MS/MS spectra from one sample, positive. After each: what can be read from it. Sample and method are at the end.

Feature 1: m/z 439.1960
70.0655 78 C4H8N+
72.0812 49 C4H10N+
84.0446 13 C4H6NO+
84.0810 42 C5H10N+
86.0967 100 C5H12N+
110.0714 12 C5H8N3+
116.0708 19 C5H10NO2+
120.0810 79
130.0865 10 C6H12NO2+
132.1022 14 C6H14NO2+
136.0758 17 C8H10NO+
159.0920 21 C10H11N2+
162.0913 11 C10H12NO+
188.0709 70 C11H10NO2+
205.0973 37 C11H13N2O2+
207.1132 44 C11H15N2O2+
215.1399 10 C10H19N2O3+
235.1078 12 C12H15N2O3+
265.0858 15 C17H13O3+
292.1296 11 C14H18N3O4+
309.2252 10
439.1968 20 precursor
Annotation?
[M+H]+ of C23H26N4O5; a weak lead is NC(Cc1ccccc1)C(=O)NC(CO)C(=O)NC(Cc1c[nH]c2ccccc12)C(=O)O or something close to it. Estimated probability 0.52. Retention 2.7 min.
Possible structures for C23H26N4O5 [M+H]+ (probability): 0.11 NC(CO)C(=O)NC(Cc1ccccc1)C(=O)NC(Cc1c[nH]c2ccccc12)C(=O)O; 0.11 NC(Cc1ccccc1)C(=O)NC(CO)C(=O)NC(Cc1c[nH]c2ccccc12)C(=O)O; 0.78 not listed

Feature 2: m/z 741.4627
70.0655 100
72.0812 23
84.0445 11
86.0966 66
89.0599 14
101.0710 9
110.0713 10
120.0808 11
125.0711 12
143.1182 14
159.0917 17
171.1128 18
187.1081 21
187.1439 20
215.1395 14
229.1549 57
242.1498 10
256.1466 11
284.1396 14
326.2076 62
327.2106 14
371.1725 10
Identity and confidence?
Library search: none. Formula: undetermined. Fragments with one fitting formula: 159.0917 C10H11N2+, 101.0710 C4H9N2O+, 89.0599 C4H9O2+, 86.0966 C5H12N+, 84.0445 C4H6NO+, 72.0812 C4H10N+, 70.0655 C4H8N+. Retention 2.7 min.

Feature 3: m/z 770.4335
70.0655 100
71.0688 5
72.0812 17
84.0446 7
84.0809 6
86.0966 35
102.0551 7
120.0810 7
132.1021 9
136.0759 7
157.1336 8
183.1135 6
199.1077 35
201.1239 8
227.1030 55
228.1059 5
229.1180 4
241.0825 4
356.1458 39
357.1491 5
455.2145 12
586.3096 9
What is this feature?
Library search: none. Formula: undetermined. Fragments with one fitting formula: 102.0551 C4H8NO2+, 86.0966 C5H12N+, 84.0809 C5H10N+, 84.0446 C4H6NO+, 72.0812 C4H10N+, 70.0655 C4H8N+. Retention 2.7 min.

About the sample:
Sample origin: Mus musculus
Acquired on: QExactive
Preparation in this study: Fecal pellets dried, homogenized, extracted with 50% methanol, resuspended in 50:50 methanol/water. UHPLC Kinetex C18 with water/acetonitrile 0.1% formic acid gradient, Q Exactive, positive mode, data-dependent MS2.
Strain: DBA/2J
Material: feces
Time: 2 weeks
Title: Mouse Paroxetine administration
